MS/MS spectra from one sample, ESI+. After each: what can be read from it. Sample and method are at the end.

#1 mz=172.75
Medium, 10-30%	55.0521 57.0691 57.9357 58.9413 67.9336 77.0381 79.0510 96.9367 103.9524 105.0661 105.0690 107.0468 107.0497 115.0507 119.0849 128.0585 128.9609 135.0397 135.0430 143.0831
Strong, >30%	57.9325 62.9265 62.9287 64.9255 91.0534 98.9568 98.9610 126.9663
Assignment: No confident formula. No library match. Retention 1898 s.

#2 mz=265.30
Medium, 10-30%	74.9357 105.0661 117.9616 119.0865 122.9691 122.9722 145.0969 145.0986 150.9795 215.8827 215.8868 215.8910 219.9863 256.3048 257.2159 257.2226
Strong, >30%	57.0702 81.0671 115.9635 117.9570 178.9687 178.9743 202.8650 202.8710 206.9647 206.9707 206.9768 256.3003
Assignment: Fragments with one fitting formula: 57.0702 C4H9+. No confident formula. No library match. Retention 1898 s.

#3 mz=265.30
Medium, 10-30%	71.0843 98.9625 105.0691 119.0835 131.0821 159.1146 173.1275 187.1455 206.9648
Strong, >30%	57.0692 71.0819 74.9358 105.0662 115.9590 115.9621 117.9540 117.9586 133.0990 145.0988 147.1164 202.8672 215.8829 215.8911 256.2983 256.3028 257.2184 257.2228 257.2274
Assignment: No confident formula. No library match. Retention 1895 s.

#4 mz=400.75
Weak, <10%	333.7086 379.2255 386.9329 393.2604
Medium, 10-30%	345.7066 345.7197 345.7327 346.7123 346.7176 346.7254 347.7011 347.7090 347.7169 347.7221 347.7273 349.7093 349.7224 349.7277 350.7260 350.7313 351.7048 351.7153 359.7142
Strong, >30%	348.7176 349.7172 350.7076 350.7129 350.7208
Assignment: Likely inorganic or metal-containing ion. Retention 1896 s.

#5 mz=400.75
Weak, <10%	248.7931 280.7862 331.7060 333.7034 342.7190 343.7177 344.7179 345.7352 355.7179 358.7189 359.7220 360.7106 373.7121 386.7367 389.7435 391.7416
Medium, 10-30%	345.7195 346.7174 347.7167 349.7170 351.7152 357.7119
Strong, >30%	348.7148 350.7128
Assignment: Likely inorganic or metal-containing ion. Retention 1897 s.

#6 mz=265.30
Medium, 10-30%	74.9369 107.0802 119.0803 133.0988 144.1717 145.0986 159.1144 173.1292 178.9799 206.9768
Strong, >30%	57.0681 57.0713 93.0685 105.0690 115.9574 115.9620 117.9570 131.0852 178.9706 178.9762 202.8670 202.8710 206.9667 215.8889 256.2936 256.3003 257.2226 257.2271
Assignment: No confident formula. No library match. Retention 1897 s.

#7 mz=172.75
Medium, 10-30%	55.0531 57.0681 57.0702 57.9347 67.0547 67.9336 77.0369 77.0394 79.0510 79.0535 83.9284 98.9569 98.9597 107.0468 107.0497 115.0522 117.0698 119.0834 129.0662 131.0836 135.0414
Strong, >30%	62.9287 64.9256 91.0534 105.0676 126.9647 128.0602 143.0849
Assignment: No confident formula. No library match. Retention 1896 s.

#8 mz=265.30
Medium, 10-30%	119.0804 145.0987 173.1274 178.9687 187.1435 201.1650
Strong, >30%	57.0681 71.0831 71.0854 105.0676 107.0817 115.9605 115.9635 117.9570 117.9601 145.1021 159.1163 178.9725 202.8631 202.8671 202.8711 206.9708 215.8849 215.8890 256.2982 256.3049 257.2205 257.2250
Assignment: No confident formula. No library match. Retention 1896 s.

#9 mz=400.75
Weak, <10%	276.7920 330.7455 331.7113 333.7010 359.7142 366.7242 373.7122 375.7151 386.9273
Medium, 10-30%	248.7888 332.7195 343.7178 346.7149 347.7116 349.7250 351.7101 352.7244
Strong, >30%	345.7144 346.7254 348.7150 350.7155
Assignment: Likely inorganic or metal-containing ion. Retention 1897 s.

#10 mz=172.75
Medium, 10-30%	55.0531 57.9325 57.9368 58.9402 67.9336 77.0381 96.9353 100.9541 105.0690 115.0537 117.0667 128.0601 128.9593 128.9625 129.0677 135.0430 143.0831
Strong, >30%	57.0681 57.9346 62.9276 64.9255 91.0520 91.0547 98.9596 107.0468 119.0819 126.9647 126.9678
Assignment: No confident formula. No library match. Retention 1897 s.

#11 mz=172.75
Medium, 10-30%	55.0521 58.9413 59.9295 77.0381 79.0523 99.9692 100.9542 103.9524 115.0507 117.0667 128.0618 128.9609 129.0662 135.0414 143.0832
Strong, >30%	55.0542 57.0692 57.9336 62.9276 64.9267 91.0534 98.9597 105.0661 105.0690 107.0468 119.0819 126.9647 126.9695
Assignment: No confident formula. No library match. Retention 1896 s.

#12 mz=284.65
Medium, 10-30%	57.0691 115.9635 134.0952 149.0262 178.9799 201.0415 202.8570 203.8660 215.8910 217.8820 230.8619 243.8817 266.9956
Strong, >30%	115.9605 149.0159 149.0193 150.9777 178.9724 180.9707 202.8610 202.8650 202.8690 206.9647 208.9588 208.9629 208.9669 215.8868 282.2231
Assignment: Likely inorganic or metal-containing ion. Retention 1898 s.

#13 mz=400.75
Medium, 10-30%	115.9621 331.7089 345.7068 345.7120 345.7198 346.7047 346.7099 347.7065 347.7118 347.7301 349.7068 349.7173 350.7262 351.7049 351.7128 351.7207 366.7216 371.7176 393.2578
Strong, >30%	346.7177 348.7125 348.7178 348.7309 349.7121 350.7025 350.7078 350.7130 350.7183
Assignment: Likely inorganic or metal-containing ion. A better scan would help confirm this. Retention 1895 s.

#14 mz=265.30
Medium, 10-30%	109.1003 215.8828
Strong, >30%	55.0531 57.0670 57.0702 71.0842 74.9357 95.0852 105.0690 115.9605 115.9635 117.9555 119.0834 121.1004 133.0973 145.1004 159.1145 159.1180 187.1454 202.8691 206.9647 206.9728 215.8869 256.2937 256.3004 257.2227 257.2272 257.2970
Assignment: Fragments with one fitting formula: 57.0702 C4H9+. No confident formula. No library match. Retention 1896 s.

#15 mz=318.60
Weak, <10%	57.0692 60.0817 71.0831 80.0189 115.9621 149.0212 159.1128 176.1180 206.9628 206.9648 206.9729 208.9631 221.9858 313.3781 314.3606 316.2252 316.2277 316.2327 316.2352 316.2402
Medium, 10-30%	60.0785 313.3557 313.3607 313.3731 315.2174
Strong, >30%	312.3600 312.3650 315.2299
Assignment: No confident formula. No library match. Retention 1895 s.

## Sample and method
Source given for the study: Water
Study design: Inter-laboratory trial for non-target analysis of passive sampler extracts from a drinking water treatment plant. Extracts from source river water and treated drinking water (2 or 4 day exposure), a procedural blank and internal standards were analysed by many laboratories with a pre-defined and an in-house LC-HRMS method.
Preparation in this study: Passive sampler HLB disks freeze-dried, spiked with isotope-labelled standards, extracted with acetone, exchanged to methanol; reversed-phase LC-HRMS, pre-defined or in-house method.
Material: drinking water passive sampler extract
Method: in-house method, reversed-phase LC-HRMS
